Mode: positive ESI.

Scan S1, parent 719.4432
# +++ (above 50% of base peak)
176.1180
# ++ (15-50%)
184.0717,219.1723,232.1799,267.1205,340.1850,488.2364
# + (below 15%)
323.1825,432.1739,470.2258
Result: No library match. Formula candidates: C37H68O11P+ (score 0.15, explains 100%); C44H63O8+ (score 0.13, explains 94%). Retention 1315 s.

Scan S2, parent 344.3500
# +++ (above 50% of base peak)
288.2874 [C17H38NO2+ (loss of C4H8)],344.3493 [C21H46NO2+ precursor]
# ++ (15-50%)
270.2770 [C17H36NO+ (loss of C4H10O)]
# + (below 15%)
101.0590
Result: Tentative composition C21H46NO2+. Retention 1316 s.

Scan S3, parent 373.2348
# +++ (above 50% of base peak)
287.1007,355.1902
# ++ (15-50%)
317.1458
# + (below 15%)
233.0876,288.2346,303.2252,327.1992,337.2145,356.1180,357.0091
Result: Tentative composition C23H33O4+. A better scan would help confirm this. Some main peaks are unassigned, so the spectrum may be mixed. Retention 1318 s.

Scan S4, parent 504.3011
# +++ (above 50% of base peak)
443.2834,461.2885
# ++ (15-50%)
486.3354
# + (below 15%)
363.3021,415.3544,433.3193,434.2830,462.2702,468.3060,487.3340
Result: The ion is C23H48NNaO7P+. A better scan would help confirm this. Retention 1324 s.

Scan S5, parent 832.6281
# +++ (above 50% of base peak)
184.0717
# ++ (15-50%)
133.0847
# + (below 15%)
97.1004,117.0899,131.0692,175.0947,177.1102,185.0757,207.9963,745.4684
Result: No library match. No confident formula. Low-mass fragments fit 133.0847 C6H13O3+, 117.0899 C6H13O2+. Commonly read as 133.0847 (polyethylene glycol unit), though other structures fit. Retention 1326 s.

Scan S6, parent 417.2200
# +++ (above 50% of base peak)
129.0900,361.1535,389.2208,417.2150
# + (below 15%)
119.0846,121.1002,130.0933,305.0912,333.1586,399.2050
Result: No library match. No confident formula. Low-mass fragments fit 129.0900 C7H13O2+, 121.1002 C9H13+, 119.0846 C9H11+. Retention 1330 s.

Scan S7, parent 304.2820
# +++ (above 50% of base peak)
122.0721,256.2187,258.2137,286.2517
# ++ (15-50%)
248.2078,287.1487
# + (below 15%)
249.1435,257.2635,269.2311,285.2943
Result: The ion is C17H38NO3+. A better scan would help confirm this. Retention 1334 s.

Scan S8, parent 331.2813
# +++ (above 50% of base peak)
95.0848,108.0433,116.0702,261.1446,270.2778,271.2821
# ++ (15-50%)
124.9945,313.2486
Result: Tentative composition C19H39O4+. A better scan would help confirm this. Retention 1335 s.

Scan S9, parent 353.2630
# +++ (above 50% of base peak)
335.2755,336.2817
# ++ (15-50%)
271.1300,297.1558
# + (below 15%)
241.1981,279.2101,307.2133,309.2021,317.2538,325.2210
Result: Tentative composition C19H38NaO4+. This ion alone may not settle the call. Some main peaks are unassigned, so the spectrum may be mixed. Retention 1337 s.

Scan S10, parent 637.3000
# +++ (above 50% of base peak)
525.1754 [C25H35O8P2+],581.2362 [C29H43O8P2+ (loss of C4H8)]
# ++ (15-50%)
393.0830 [C15H23O8P2+]
# + (below 15%)
147.1155,184.0719,239.0447,259.1671,337.0210 [C11H15O8P2+],353.1849 [C19H30O4P+],469.1136 [C21H27O8P2+]
Result: [M+H]+ of C33H50O8P2; best candidate, uncertain: CC(C)(C)c1ccc(OP2(=O)OCC3(CO2)COP(=O)(Oc2ccc(C(C)(C)C)cc2C(C)(C)C)OC3)c(C(C)(C)C)c1. A better scan would help confirm this. Retention 1337 s.
Candidates for C33H50O8P2 [M+H]+, with the chance of each: CC(C)(C)c1ccc(OP2(=O)OCC3(CO2)COP(=O)(Oc2ccc(C(C)(C)C)cc2C(C)(C)C)OC3)c(C(C)(C)C)c1: 60%; something else: 40%

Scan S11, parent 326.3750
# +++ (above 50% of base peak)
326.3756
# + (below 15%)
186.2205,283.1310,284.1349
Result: Likely Didecyl-dimethylammonium, CCCCCCCCCC[N+](C)(C)CCCCCCCCCC or a close isomer (C22H48N, [M]+). Retention 1345 s.

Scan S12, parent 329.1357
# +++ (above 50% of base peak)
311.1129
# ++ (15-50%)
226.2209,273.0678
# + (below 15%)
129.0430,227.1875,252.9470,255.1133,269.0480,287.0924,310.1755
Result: Tentative composition C19H21O5+. A better scan would help confirm this. Some main peaks are unassigned, so the spectrum may be mixed. Retention 1356 s.

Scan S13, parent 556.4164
# +++ (above 50% of base peak)
297.1675 [C16H25O5+],556.4160 [C31H58NO7+ precursor]
# ++ (15-50%)
115.0745 [C6H11O2+],241.1052 [C12H17O5+]
# + (below 15%)
181.0846 [C10H13O3+],197.0794 [C10H13O4+],213.1106 [C11H17O4+],256.2615 [C16H34NO+],270.2771 [C17H36NO+],304.2823 [C17H38NO3+]
Result: Tentative composition C31H58NO7+. Retention 1358 s.

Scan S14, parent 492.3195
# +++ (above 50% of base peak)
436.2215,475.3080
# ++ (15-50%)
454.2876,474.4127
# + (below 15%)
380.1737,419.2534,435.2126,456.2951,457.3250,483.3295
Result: Tentative composition C28H47NO4P+. This ion alone may not settle the call. Some main peaks are unassigned, so the spectrum may be mixed. Retention 1361 s.

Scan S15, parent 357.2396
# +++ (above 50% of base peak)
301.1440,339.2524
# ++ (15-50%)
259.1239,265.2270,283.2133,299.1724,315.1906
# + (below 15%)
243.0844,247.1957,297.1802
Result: The ion is C23H33O3+. A better scan would help confirm this. Some main peaks are unassigned, so the spectrum may be mixed. Retention 1362 s.

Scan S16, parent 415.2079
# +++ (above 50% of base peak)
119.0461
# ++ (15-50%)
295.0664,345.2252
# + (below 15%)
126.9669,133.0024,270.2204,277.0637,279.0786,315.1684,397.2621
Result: Tentative composition C24H31O6+. A better scan would help confirm this. Some main peaks are unassigned, so the spectrum may be mixed. Retention 1365 s.

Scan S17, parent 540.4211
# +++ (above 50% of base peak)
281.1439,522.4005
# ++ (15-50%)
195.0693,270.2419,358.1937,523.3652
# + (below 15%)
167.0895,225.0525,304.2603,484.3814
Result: Tentative composition C31H58NO6+. A better scan would help confirm this. Some main peaks are unassigned, so the spectrum may be mixed. Retention 1369 s.

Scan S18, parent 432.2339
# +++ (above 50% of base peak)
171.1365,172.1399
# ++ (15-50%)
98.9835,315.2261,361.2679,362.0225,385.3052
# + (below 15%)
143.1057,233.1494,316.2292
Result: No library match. No confident formula. Low-mass fragments fit 171.1365 C10H19O2+, 143.1057 C8H15O2+. Retention 1381 s.

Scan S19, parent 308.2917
# +++ (above 50% of base peak)
252.0480,273.2553 [C20H33+ (loss of H2O + NH3)],291.2658 [C20H35O+ (loss of NH3)],308.2919 [C20H38NO+ precursor]
# ++ (15-50%)
95.0848 [C7H11+],97.1005 [C7H13+],109.1003 [C8H13+],123.1158 [C9H15+],135.1156 [C10H15+],251.0446
Result: Tentatively the lipid FA 20:2 amide (C20H37NO, [M+H]+). Retention 1383 s.

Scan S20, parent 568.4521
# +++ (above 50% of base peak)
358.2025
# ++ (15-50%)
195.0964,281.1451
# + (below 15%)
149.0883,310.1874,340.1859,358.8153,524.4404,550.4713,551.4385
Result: Tentative composition C33H62NO6+. A better scan would help confirm this. Some main peaks are unassigned, so the spectrum may be mixed. Retention 1386 s.

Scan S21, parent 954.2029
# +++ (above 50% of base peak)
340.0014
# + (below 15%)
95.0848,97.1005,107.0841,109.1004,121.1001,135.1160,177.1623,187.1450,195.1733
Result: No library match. No confident formula. Low-mass fragments fit 135.1160 C10H15+, 121.1001 C9H13+, 95.0848 C7H11+. Retention 1387 s.

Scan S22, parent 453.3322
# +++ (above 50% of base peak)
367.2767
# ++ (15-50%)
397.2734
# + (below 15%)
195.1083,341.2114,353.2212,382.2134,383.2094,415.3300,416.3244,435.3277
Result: Tentative composition C30H45O3+. A better scan would help confirm this. Some main peaks are unassigned, so the spectrum may be mixed. Retention 1390 s.

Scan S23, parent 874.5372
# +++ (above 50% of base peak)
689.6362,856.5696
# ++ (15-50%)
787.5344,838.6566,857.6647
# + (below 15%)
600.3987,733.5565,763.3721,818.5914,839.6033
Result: Tentative composition C45H81NO13P+. This ion alone may not settle the call. Some main peaks are unassigned, so the spectrum may be mixed. Retention 1396 s.

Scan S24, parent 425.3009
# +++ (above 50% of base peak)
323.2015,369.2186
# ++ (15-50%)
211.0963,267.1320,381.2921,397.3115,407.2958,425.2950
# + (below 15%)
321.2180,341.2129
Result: The ion is C28H41O3+. A better scan would help confirm this. Retention 1406 s.

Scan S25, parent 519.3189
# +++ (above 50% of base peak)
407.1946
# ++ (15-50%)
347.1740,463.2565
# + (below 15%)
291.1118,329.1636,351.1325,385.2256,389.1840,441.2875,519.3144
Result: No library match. Formula candidates: C32H43N2O4+ (score 0.12, explains 95%). Neutral losses: C4H8 to 463.2565. Retention 1408 s.

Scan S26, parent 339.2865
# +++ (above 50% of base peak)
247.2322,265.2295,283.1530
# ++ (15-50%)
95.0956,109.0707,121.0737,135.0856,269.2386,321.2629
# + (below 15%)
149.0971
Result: The ion is C21H39O3+. A better scan would help confirm this. Some main peaks are unassigned, so the spectrum may be mixed. Retention 1418 s.

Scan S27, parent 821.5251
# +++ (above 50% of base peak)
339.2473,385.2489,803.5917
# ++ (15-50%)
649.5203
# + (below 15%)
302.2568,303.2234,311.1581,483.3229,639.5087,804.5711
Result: Tentative composition C46H78O10P+. Retention 1419 s.

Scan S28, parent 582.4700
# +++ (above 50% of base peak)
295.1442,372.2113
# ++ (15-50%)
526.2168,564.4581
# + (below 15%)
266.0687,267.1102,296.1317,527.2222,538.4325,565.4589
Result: Tentative composition C34H64NO6+. A better scan would help confirm this. Retention 1429 s.

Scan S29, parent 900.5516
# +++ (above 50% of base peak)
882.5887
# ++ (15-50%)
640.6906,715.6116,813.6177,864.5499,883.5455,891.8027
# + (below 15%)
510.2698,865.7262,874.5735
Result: Tentative composition C47H83NO13P+. This ion alone may not settle the call. Retention 1432 s.

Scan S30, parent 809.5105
# +++ (above 50% of base peak)
624.5287
# ++ (15-50%)
549.4816 [C35H65O4+],749.5203,791.5780,792.5287
# + (below 15%)
184.0198,435.4956,623.5300,655.7117,773.3197
Result: Tentatively the lipid PI 32:1 (C41H77O13P, [M+H]+). Retention 1440 s.

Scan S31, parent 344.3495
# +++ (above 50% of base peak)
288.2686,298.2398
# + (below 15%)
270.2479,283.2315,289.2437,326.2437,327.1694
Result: The ion is C21H46NO2+. A better scan would help confirm this. Some main peaks are unassigned, so the spectrum may be mixed. Retention 1447 s.

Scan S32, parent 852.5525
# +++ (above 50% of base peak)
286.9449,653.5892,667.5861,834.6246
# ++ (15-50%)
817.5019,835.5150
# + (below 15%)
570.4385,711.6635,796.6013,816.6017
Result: Tentative composition C43H83NO13P+. This ion alone may not settle the call. Retention 1448 s.

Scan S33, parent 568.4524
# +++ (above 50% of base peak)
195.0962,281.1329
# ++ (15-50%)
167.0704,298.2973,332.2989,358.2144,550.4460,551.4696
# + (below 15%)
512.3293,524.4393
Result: Tentative composition C33H62NO6+. Retention 1455 s.

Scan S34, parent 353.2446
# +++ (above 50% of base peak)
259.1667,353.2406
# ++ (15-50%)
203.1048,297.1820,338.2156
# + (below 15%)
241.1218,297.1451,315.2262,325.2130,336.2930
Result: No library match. No confident formula. Neutral losses: C4H8 to 297.1820. Retention 1457 s.

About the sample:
Species: Homo sapiens
Acquired on: LTQ Orbitrap Velos
Preparation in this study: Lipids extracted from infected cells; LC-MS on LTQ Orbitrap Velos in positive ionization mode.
Sample: material: cells; treatment: icSARS-CoV infection; method: lipidomics, positive ionization, LTQ Orbitrap Velos; dose: MOI 5; time: 24 h post-infection; strain: 2B4
Project: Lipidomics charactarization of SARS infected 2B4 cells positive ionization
